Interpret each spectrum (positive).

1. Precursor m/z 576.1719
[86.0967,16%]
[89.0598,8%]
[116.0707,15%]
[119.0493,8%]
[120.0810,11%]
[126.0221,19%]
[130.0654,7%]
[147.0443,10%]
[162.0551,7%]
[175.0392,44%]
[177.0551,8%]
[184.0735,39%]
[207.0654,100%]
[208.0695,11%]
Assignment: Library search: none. Formula: undetermined. Fragments with one fitting formula: 130.0654 C9H8N+, 120.0810 C8H10N+, 116.0707 C5H10NO2+, 89.0598 C4H9O2+, 86.0967 C5H12N+. It comes off at 183 s.

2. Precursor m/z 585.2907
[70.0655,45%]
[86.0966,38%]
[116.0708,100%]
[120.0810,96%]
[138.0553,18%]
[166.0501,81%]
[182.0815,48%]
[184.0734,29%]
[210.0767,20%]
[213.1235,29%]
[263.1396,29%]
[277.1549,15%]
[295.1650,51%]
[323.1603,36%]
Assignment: Ion formula probably C30H41N4O8+. This ion alone may not settle the call. It comes off at 185 s.
Peaks: m/z 70.0655 C4H8N+ | m/z 86.0966 C5H12N+ | m/z 116.0708 C5H10NO2+ | m/z 120.0810 C8H10N+ | m/z 138.0553 C7H8NO2+ | m/z 166.0501 C8H8NO3+ | m/z 182.0815 C9H12NO3+ | m/z 184.0734 C9H12O4+• | m/z 210.0767 C10H12NO4+ | m/z 213.1235 C10H17N2O3+ | m/z 263.1396 C14H19N2O3+ | m/z 277.1549 C15H21N2O3+ | m/z 295.1650 C15H23N2O4+ | m/z 323.1603 C16H23N2O5+

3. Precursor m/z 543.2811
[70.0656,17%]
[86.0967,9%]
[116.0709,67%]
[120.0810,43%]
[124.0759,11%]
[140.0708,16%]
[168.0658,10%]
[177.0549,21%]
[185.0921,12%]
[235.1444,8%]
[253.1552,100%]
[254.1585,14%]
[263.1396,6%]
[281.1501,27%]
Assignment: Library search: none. Formula: undetermined. Fragments with one fitting formula: 168.0658 C8H10NO3+, 140.0708 C7H10NO2+, 124.0759 C7H10NO+, 120.0810 C8H10N+, 116.0709 C5H10NO2+, 86.0967 C5H12N+, 70.0656 C4H8N+. Often a marker: 120.0810 (phenylalanine immonium), 70.0656 (proline immonium); isomers are possible. It comes off at 188 s.

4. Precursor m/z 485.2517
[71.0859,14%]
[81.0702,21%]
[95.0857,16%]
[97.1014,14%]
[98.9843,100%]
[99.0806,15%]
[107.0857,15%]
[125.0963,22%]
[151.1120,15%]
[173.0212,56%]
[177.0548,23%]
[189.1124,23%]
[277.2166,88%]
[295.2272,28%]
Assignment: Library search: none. Formula candidates: C21H42O10P+ 0.40; C26H38NaO7+ 0.15. Fragments with one fitting formula: 151.1120 C10H15O+, 125.0963 C8H13O+, 107.0857 C8H11+, 99.0806 C6H11O+, 97.1014 C7H13+, 95.0857 C7H11+, 81.0702 C6H9+, 71.0859 C5H11+. It comes off at 190 s.

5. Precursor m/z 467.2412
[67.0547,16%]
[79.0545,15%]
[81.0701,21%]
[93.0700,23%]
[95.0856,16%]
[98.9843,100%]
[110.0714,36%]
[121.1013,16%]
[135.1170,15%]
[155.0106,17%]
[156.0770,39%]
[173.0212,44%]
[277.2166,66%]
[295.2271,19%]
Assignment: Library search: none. Formula: undetermined. Fragments with one fitting formula: 156.0770 C6H10N3O2+, 135.1170 C10H15+, 121.1013 C9H13+, 110.0714 C5H8N3+, 95.0856 C7H11+, 93.0700 C7H9+, 81.0701 C6H9+, 79.0545 C6H7+, 67.0547 C5H7+. Often a marker: 110.0714 (histidine immonium); isomers are possible. It comes off at 193 s.

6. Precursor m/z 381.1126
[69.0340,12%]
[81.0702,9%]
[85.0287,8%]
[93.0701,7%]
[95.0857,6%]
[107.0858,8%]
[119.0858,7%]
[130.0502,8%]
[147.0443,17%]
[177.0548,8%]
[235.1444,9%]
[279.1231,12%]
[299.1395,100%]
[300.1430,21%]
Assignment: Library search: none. Formula candidates: C17H21N2O6S+ 0.29. Fragments with one fitting formula: 130.0502 C5H8NO3+, 119.0858 C9H11+, 107.0858 C8H11+, 95.0857 C7H11+, 93.0701 C7H9+, 85.0287 C4H5O2+, 81.0702 C6H9+, 69.0340 C4H5O+. It comes off at 196 s.

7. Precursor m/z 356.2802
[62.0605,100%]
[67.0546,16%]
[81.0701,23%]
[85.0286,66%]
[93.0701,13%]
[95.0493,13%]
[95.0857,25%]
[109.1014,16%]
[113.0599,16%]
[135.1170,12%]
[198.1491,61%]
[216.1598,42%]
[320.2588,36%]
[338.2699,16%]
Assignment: Tentatively the lipid NAE 18:2;O2 (C20H37NO4, [M+H]+). It comes off at 199 s.
Peaks: m/z 62.0605 C2H8NO+ | m/z 67.0546 C5H7+ | m/z 81.0701 C6H9+ | m/z 85.0286 C4H5O2+ | m/z 93.0701 C7H9+ | m/z 95.0493 C6H7O+ | m/z 95.0857 C7H11+ | m/z 109.1014 C8H13+ | m/z 113.0599 C6H9O2+ | m/z 135.1170 C10H15+ | m/z 198.1491 C11H20NO2+ | m/z 216.1598 C11H22NO3+ | m/z 320.2588 C20H34NO2+ | m/z 338.2699 C20H36NO3+

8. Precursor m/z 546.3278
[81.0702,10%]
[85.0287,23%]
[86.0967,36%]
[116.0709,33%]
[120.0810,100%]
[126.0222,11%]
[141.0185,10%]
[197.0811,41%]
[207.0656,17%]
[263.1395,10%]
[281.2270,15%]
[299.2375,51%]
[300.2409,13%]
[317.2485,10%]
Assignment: Ion formula C27H48NO10+; adduct and structure open. This scan alone may not settle the call. It comes off at 205 s.
Peaks: m/z 81.0702 C6H9+ | m/z 85.0287 C4H5O2+ | m/z 141.0185 C6H5O4+ | m/z 197.0811 C10H13O4+ | m/z 207.0656 C11H11O4+ | m/z 281.2270 C21H29+ | m/z 299.2375 C21H31O+ | m/z 317.2485 C21H33O2+

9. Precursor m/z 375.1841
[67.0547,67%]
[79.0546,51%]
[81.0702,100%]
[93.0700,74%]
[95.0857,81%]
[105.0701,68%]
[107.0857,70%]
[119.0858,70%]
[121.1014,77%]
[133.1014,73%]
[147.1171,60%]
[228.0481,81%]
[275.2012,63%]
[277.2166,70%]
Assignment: Ion formula probably C18H31O6S+. This ion alone may not settle the call. It comes off at 221 s.
Peaks: m/z 67.0547 C5H7+ | m/z 79.0546 C6H7+ | m/z 81.0702 C6H9+ | m/z 93.0700 C7H9+ | m/z 95.0857 C7H11+ | m/z 105.0701 C8H9+ | m/z 107.0857 C8H11+ | m/z 119.0858 C9H11+ | m/z 121.1014 C9H13+ | m/z 133.1014 C10H13+ | m/z 147.1171 C11H15+ | m/z 275.2012 C18H27O2+ | m/z 277.2166 C18H29O2+

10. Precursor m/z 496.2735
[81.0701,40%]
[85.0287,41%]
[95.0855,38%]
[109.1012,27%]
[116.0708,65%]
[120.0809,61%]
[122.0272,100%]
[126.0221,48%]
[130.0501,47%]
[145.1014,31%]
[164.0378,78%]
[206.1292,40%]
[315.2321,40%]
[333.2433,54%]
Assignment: Ion formula probably C26H42NO6S+. It comes off at 226 s.
Peaks: m/z 81.0701 C6H9+ | m/z 85.0287 C4H5O2+ | m/z 95.0855 C7H11+ | m/z 109.1012 C8H13+ | m/z 116.0708 C5H10NO2+ | m/z 120.0809 C8H10N+ | m/z 122.0272 C3H8NO2S+ | m/z 126.0221 C2H8NO3S+ | m/z 130.0501 C5H8NO3+ | m/z 145.1014 C11H13+ | m/z 164.0378 C5H10NO3S+ | m/z 315.2321 C21H31O2+ | m/z 333.2433 C21H33O3+

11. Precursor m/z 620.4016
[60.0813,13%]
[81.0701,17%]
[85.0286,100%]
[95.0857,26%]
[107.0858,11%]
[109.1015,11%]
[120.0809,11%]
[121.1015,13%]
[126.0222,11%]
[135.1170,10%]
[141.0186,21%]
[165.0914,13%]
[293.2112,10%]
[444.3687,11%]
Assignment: Ion formula probably C31H58NO11+. It comes off at 243 s.
Peaks: m/z 81.0701 C6H9+ | m/z 85.0286 C4H5O2+ | m/z 95.0857 C7H11+ | m/z 107.0858 C8H11+ | m/z 109.1015 C8H13+ | m/z 121.1015 C9H13+ | m/z 135.1170 C10H15+ | m/z 141.0186 C6H5O4+ | m/z 165.0914 C10H13O2+ | m/z 293.2112 C18H29O3+ | m/z 444.3687 C25H50NO5+

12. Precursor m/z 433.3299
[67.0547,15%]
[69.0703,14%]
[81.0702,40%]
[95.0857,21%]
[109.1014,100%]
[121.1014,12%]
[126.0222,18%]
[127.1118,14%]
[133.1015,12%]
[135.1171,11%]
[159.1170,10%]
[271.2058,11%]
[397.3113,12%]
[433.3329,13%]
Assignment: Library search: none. Formula: undetermined. Fragments with one fitting formula: 159.1170 C12H15+, 135.1171 C10H15+, 133.1015 C10H13+, 127.1118 C8H15O+, 121.1014 C9H13+, 109.1014 C8H13+, 95.0857 C7H11+, 81.0702 C6H9+, 69.0703 C5H9+, 67.0547 C5H7+. It comes off at 250 s.

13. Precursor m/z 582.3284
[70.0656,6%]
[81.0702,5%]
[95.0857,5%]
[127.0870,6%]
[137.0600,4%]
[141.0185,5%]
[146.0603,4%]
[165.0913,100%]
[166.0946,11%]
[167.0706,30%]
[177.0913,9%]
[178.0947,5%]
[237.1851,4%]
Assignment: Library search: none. Formula: undetermined. Fragments with one fitting formula: 167.0706 C9H11O3+, 165.0913 C10H13O2+, 127.0870 C6H11N2O+, 81.0702 C6H9+, 70.0656 C4H8N+. It comes off at 270 s.

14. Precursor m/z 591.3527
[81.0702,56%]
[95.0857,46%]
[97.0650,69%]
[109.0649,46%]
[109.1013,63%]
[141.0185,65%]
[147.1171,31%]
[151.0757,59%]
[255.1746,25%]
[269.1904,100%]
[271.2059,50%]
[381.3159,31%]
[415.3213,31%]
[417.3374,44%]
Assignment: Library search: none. Formula candidates: C33H51O9+ 0.50. Under C33H51O9+: peaks explained: 417.3374 C27H45O3+, 415.3213 C27H43O3+, 381.3159 C27H41O+, 271.2059 C19H27O+, 269.1904 C19H25O+, 255.1746 C18H23O+, 151.0757 C9H11O2+, 147.1171 C11H15+, 141.0185 C6H5O4+, 109.1013 C8H13+, 109.0649 C7H9O+, 97.0650 C6H9O+, 95.0857 C7H11+, 81.0702 C6H9+. Neutral losses: C6H8O6 to 415.3213. It comes off at 277 s.

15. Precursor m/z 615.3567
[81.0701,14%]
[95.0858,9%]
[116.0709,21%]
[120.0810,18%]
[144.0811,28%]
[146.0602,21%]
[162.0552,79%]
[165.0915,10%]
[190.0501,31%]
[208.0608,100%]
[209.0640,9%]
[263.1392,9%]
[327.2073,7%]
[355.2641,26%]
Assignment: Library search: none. Formula: undetermined. Fragments with one fitting formula: 165.0915 C10H13O2+, 144.0811 C10H10N+, 120.0810 C8H10N+, 116.0709 C5H10NO2+, 95.0858 C7H11+, 81.0701 C6H9+. Often a marker: 120.0810 (phenylalanine immonium); isomers are possible. It comes off at 279 s.

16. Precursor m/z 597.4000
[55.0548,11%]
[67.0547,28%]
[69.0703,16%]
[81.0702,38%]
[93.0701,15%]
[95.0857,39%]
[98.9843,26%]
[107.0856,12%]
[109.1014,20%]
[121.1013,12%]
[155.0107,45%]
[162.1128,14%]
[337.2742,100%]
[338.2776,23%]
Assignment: Ion formula probably C33H57O9+. This ion alone may not settle the call. It comes off at 289 s.
Peaks: m/z 55.0548 C4H7+ | m/z 67.0547 C5H7+ | m/z 69.0703 C5H9+ | m/z 81.0702 C6H9+ | m/z 93.0701 C7H9+ | m/z 95.0857 C7H11+ | m/z 107.0856 C8H11+ | m/z 109.1014 C8H13+ | m/z 121.1013 C9H13+ | m/z 337.2742 C21H37O3+

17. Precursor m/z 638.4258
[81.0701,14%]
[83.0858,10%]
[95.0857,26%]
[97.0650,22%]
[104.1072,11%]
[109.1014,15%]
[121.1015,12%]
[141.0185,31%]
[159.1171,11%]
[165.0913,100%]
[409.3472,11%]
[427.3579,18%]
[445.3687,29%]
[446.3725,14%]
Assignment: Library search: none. Formula: undetermined. Fragments with one fitting formula: 165.0913 C10H13O2+, 159.1171 C12H15+, 141.0185 C6H5O4+, 121.1015 C9H13+, 109.1014 C8H13+, 104.1072 C5H14NO+, 97.0650 C6H9O+, 95.0857 C7H11+, 83.0858 C6H11+, 81.0701 C6H9+. It comes off at 294 s.

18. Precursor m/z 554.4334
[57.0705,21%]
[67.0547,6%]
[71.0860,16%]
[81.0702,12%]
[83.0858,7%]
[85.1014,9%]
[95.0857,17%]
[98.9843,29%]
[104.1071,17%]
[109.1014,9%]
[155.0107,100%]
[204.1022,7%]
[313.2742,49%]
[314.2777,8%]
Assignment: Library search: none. Formula: undetermined. Fragments with one fitting formula: 109.1014 C8H13+, 104.1071 C5H14NO+, 95.0857 C7H11+, 85.1014 C6H13+, 83.0858 C6H11+, 81.0702 C6H9+, 71.0860 C5H11+, 67.0547 C5H7+, 57.0705 C4H9+. Often a marker: 104.1071 (choline); isomers are possible. It comes off at 298 s.

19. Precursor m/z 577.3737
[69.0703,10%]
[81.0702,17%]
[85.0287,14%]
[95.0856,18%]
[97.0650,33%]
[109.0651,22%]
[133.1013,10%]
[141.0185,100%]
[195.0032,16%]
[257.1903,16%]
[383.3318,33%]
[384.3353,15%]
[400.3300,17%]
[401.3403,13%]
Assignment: C33H53O8+; most likely C33H52O8 as [M+H]+. No structure assigned. Likely class: Steroids and steroid derivatives. It comes off at 302 s.
Peaks: m/z 69.0703 C5H9+ | m/z 81.0702 C6H9+ | m/z 85.0287 C4H5O2+ | m/z 95.0856 C7H11+ | m/z 97.0650 C6H9O+ | m/z 109.0651 C7H9O+ | m/z 133.1013 C10H13+ | m/z 141.0185 C6H5O4+ | m/z 257.1903 C18H25O+ | m/z 383.3318 C27H43O+

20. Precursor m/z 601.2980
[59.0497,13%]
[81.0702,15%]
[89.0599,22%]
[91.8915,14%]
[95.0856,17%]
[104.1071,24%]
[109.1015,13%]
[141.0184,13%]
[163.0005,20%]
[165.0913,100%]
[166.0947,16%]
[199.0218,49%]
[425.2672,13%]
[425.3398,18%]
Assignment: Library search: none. Formula: undetermined. Fragments with one fitting formula: 165.0913 C10H13O2+, 141.0184 C6H5O4+, 109.1015 C8H13+, 104.1071 C5H14NO+, 95.0856 C7H11+, 89.0599 C4H9O2+, 81.0702 C6H9+, 59.0497 C3H7O+. Often a marker: 104.1071 (choline), 89.0599 (polyethylene glycol unit); isomers are possible. It comes off at 320 s.

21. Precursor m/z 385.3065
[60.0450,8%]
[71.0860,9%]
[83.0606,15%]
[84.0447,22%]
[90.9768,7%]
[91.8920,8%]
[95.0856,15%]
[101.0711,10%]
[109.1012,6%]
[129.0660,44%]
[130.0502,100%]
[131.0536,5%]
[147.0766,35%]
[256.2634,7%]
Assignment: [M+H]+ of C21H40N2O4; probably Gln-C16:0, CCCCCCCCCCCCCCCC(=O)NC(CCC(N)=O)C(=O)O or a near isomer. Likely class: Carboxylic acids and derivatives. It comes off at 330 s.
Peaks: m/z 60.0450 C2H6NO+ | m/z 71.0860 C5H11+ | m/z 83.0606 C4H7N2+ | m/z 84.0447 C4H6NO+ | m/z 95.0856 C7H11+ | m/z 101.0711 C4H9N2O+ | m/z 109.1012 C8H13+ | m/z 129.0660 C5H9N2O2+ | m/z 130.0502 C5H8NO3+ | m/z 147.0766 C5H11N2O3+ | m/z 256.2634 C16H34NO+
Candidates for C21H40N2O4 [M+H]+, with the chance of each: Gln-C16:0, CCCCCCCCCCCCCCCC(=O)NC(CCC(N)=O)C(=O)O: 0.87 | none of these: 0.13

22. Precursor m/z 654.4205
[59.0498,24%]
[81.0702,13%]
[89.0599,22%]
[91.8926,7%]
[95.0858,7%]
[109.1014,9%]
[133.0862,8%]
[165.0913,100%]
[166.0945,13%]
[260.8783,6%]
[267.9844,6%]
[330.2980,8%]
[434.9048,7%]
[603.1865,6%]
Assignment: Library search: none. Formula: undetermined. Fragments with one fitting formula: 165.0913 C10H13O2+, 133.0862 C6H13O3+, 109.1014 C8H13+, 95.0858 C7H11+, 89.0599 C4H9O2+, 81.0702 C6H9+, 59.0498 C3H7O+. Often a marker: 89.0599 (polyethylene glycol unit); isomers are possible. It comes off at 346 s.

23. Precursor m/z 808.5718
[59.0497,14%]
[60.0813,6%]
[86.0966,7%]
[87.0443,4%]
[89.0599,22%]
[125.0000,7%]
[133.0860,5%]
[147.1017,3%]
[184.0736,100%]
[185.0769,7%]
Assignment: Tentatively CCCCCCCCCCCCCCCC(=O)OCC(COP(=O)([O-])OCC[N+](C)(C)C)OC(=O)CCCCCCCC1OOC(CCCCCCCC)O1 or a related isomer (C42H82NO11P, [M+H]+). It comes off at 357 s.
Peaks: m/z 59.0497 C3H7O+ | m/z 60.0813 C3H10N+ | m/z 86.0966 C5H12N+ | m/z 87.0443 C4H7O2+ | m/z 125.0000 C2H6O4P+ | m/z 184.0736 C5H15NO4P+

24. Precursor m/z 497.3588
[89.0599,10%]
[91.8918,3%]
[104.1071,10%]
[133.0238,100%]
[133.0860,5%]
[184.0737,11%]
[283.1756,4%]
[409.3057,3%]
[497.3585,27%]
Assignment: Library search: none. Formula: undetermined. Fragments with one fitting formula: 104.1071 C5H14NO+, 89.0599 C4H9O2+. It comes off at 412 s.

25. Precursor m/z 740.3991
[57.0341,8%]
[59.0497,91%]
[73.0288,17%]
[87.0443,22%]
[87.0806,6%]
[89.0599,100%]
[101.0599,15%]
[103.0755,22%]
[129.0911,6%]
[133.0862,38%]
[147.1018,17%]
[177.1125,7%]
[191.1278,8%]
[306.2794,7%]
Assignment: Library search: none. Formula candidates: C34H63NO14P+ 0.39; C39H59NNaO11+ 0.08. Fragments with one fitting formula: 147.1018 C7H15O3+, 133.0862 C6H13O3+, 129.0911 C7H13O2+, 103.0755 C5H11O2+, 101.0599 C5H9O2+, 89.0599 C4H9O2+, 87.0806 C5H11O+, 87.0443 C4H7O2+, 73.0288 C3H5O2+, 59.0497 C3H7O+, 57.0341 C3H5O+. Often a marker: 133.0862 (polyethylene glycol unit), 89.0599 (polyethylene glycol unit); isomers are possible. It comes off at 419 s.

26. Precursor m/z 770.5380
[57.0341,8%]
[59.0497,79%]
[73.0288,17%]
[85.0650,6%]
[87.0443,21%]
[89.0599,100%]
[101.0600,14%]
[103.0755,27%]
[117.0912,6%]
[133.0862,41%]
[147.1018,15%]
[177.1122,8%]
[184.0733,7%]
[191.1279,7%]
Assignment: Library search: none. Formula: undetermined. Fragments with one fitting formula: 147.1018 C7H15O3+, 133.0862 C6H13O3+, 117.0912 C6H13O2+, 103.0755 C5H11O2+, 101.0600 C5H9O2+, 89.0599 C4H9O2+, 87.0443 C4H7O2+, 85.0650 C5H9O+, 73.0288 C3H5O2+, 59.0497 C3H7O+, 57.0341 C3H5O+. Often a marker: 133.0862 (polyethylene glycol unit), 89.0599 (polyethylene glycol unit); isomers are possible. It comes off at 425 s.

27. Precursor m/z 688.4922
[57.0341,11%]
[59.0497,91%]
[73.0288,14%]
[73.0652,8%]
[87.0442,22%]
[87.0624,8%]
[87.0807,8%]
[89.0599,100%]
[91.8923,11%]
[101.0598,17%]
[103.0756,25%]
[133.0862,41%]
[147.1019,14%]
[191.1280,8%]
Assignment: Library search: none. Formula candidates: C37H71NO8P+ 0.84. If right, neutral C37H70NO8P, [M+H]+. Under C37H71NO8P+: peaks explained: 191.1280 C9H19O4+, 147.1019 C7H15O3+, 103.0756 C5H11O2+, 101.0598 C5H9O2+, 87.0807 C5H11O+, 87.0442 C4H7O2+, 73.0652 C4H9O+, 73.0288 C3H5O2+, 59.0497 C3H7O+, 57.0341 C3H5O+. It comes off at 433 s.

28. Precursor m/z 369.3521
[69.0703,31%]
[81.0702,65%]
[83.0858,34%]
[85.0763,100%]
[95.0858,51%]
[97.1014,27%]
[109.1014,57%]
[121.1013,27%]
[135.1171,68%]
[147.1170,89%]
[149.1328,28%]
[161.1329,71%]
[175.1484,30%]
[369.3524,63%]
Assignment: Ion formula C27H45+; adduct and structure open. Likely class: Steroids and steroid derivatives. It comes off at 451 s.
Peaks: m/z 69.0703 C5H9+ | m/z 81.0702 C6H9+ | m/z 83.0858 C6H11+ | m/z 95.0858 C7H11+ | m/z 97.1014 C7H13+ | m/z 109.1014 C8H13+ | m/z 121.1013 C9H13+ | m/z 135.1171 C10H15+ | m/z 147.1170 C11H15+ | m/z 149.1328 C11H17+ | m/z 161.1329 C12H17+ | m/z 175.1484 C13H19+ | m/z 369.3524 C27H45+ precursor

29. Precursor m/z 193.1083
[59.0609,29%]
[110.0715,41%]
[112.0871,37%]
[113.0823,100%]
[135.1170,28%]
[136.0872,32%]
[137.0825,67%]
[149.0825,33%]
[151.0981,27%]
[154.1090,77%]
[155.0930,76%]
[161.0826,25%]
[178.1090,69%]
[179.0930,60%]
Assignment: Ion formula probably C9H13N4O+. This ion alone may not settle the call. It comes off at 458 s.
Peaks: m/z 59.0609 C2H7N2+ | m/z 110.0715 C5H8N3+ | m/z 112.0871 C5H10N3+ | m/z 113.0823 C4H9N4+ | m/z 136.0872 C7H10N3+ | m/z 137.0825 C6H9N4+ | m/z 149.0825 C7H9N4+ | m/z 151.0981 C7H11N4+ | m/z 155.0930 C6H11N4O+ | m/z 161.0826 C8H9N4+ | m/z 179.0930 C8H11N4O+

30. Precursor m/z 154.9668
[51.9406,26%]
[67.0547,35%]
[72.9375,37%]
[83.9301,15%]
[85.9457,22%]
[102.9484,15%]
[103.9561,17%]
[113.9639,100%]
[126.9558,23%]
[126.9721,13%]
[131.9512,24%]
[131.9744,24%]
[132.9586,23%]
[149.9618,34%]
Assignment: Likely inorganic or metal-containing ion. It comes off at 523 s.

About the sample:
Organism or sample type: Mus musculus
MS platform: Q Exactive
Study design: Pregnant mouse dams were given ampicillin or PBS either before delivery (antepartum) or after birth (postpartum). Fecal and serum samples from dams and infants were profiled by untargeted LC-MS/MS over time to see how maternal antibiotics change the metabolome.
Method: C18 positive mode DDA Q Exactive
Material: feces
Project: Maternal Infant Mouse Antibiotics
Tags: antibiotics, milk
